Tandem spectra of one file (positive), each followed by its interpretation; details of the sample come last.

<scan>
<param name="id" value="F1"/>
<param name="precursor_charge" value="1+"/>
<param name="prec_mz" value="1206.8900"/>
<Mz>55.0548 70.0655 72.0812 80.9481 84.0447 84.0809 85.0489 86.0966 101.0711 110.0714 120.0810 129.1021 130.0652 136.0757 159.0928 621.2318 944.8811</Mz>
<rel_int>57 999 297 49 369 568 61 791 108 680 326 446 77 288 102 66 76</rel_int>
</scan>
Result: Formula: undetermined. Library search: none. RT 4.7 min.

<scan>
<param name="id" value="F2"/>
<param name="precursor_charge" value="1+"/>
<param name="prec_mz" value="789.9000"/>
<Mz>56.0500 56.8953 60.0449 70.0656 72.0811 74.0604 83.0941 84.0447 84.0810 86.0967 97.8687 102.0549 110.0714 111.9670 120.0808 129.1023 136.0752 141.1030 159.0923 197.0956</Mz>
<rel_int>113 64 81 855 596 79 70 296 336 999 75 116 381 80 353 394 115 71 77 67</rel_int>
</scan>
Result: Formula: undetermined. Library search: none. RT 4.3 min.

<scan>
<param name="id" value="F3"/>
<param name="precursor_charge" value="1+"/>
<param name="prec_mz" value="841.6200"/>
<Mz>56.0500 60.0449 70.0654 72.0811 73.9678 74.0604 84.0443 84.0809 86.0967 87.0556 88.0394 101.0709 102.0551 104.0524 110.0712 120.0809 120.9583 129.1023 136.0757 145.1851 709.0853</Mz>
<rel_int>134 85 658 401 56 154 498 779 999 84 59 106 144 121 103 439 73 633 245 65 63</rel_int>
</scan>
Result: Formula: undetermined. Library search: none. RT 4.1 min.

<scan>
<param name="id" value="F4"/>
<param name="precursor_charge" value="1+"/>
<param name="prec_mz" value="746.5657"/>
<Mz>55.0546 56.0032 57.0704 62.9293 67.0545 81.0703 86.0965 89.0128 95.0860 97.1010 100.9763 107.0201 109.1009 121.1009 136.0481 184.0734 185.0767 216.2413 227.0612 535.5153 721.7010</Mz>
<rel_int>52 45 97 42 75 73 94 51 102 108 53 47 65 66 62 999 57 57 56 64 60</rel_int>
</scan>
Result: Formula: undetermined. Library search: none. RT 8.5 min.

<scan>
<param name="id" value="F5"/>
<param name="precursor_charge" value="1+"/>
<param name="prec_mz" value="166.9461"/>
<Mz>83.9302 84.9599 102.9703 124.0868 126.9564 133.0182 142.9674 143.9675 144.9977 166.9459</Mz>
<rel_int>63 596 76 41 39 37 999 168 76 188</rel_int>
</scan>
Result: Reads as inorganic or metal-containing ion. Estimated probability 0.80. RT 0.4 min.

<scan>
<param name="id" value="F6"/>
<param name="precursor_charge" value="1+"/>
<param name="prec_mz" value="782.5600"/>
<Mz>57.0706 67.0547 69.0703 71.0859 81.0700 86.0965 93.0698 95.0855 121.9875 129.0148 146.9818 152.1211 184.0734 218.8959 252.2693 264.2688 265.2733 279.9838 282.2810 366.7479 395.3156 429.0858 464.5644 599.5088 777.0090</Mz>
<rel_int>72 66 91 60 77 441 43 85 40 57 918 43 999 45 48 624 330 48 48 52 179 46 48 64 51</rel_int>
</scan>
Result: Formula: undetermined. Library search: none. RT 8.7 min.

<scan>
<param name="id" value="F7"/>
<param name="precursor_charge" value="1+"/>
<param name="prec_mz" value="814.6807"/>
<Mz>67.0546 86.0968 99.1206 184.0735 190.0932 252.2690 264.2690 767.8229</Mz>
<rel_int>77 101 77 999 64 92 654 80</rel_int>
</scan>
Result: Formula: undetermined. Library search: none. RT 7.9 min.

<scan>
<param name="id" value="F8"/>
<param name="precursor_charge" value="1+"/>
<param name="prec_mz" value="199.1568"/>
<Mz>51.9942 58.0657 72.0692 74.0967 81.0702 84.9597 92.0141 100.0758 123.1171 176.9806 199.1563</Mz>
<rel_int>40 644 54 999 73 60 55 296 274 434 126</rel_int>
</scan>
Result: Formula: undetermined. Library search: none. RT 2.0 min.

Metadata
Mass spectrometer: Q Exactive
Study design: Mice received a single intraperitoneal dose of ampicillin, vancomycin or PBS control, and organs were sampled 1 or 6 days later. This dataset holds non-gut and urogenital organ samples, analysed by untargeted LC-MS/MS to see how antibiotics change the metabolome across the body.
Run type: blank
Data set: ABX 3D Mouse Plates 22-28
